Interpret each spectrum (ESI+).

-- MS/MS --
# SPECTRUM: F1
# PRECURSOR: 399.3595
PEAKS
[95.0864,3]
[119.0871,4]
[121.1015,3]
[133.1006,3]
[209.0812,4]
[239.2361,3]
[296.2952,100] "C19H38NO+"
[297.3009,24]
[341.2101,3]
[397.2041,13]
Call: Likely pendecamaine, CCCCCCCCCCCCCCCC(=O)NCCC[N+](C)(C)CC(=O)[O-] or a close isomer (C23H46N2O3, [M+H]+). Class: Carboxylic acids and derivatives. tR 392 s.
Chance of each structure for C23H46N2O3 [M+H]+: pendecamaine, CCCCCCCCCCCCCCCC(=O)NCCC[N+](C)(C)CC(=O)[O-] (78%); something else (22%)

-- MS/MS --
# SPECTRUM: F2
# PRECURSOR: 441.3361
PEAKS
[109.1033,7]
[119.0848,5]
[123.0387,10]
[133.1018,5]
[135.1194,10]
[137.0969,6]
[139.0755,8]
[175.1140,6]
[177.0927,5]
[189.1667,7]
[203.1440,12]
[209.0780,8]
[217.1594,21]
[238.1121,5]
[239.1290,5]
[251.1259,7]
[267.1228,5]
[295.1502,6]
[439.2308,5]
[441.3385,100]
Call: Composition C29H45O3+; not identified further. This scan alone may not settle the call. tR 417 s.

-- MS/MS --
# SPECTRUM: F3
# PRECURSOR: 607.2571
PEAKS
[121.1037,3]
[123.0434,3]
[195.0974,4] "C6H15N2O5+"
[197.0759,4]
[209.0789,3] "C6H13N2O6+"
[237.1063,3]
[277.2176,4]
[287.1228,3]
[460.2148,3] "C28H30NO5+"
[474.2006,3] "C34H24N3+"
[479.2479,3]
[491.2079,4]
[506.2231,4]
[519.2364,14]
[520.2473,5]
[547.2394,30] "C33H31N4O4+"
[549.2491,4] "C33H33N4O4+"
[579.2675,20] "C34H35N4O5+"
[580.2596,7]
[589.2420,3]
[605.4002,7]
[607.2565,100] "C35H35N4O6+ (precursor)"
Call: Best ion formula, uncertain: C35H35N4O6+. tR 455 s.

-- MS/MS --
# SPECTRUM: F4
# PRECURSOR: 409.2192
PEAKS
[123.0426,18] "C5H8NaO2+"
[177.0859,9]
[179.0683,40] "C8H12NaO3+"
[179.1035,18]
[181.0832,9] "C8H14NaO3+"
[193.0840,10] "C9H14NaO3+"
[195.0988,28] "C9H16NaO3+"
[197.0771,11]
[209.0786,17] "C9H14NaO4+"
[221.1167,9]
[223.0948,26] "C10H16NaO4+"
[235.1339,13] "C14H19O3+"
[237.1096,100] "C11H18NaO4+"
[251.1247,16] "C12H20NaO4+"
[279.1570,10] "C14H24NaO4+"
[291.1516,10]
[293.1345,15]
[349.1611,12]
[349.1963,11]
[351.1780,37] "C17H28NaO6+"
[407.2068,23]
[409.2210,42] "C20H34NaO7+ (precursor)"
Call: Best ion formula, uncertain: C20H34NaO7+. This scan alone may not settle the call. tR 721 s.

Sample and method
Organism or sample type: Ceratotherium simum simum
Instrument: maXis
Preparation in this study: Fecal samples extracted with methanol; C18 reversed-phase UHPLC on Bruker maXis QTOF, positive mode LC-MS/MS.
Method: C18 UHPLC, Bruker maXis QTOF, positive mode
Material: feces
Extract: methanol
Data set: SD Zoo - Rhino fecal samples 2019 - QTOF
